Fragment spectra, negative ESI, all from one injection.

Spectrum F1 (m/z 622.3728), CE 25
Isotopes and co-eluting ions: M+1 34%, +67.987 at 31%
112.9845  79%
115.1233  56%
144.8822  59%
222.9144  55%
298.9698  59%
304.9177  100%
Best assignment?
Best ion formula, uncertain: C28H58NNaO10P-. Another ion of the same compound would help confirm this. Some main peaks are unassigned, so the spectrum may be mixed. It comes off at 3.3 min.

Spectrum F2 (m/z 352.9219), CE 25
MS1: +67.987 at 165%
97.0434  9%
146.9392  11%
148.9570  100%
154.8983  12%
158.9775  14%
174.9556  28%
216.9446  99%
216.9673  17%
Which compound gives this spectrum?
Likely inorganic or metal-containing ion. It comes off at 3.2 min.

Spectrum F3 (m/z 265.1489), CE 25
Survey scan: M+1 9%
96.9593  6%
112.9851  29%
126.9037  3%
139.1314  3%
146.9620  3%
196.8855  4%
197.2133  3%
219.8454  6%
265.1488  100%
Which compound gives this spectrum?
Best ion formula, uncertain: C12H25O4S-. It comes off at 3.4 min.

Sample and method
Species: Homo sapiens
Instrument: ABI Sciex 6600 TripleTOF
Sample: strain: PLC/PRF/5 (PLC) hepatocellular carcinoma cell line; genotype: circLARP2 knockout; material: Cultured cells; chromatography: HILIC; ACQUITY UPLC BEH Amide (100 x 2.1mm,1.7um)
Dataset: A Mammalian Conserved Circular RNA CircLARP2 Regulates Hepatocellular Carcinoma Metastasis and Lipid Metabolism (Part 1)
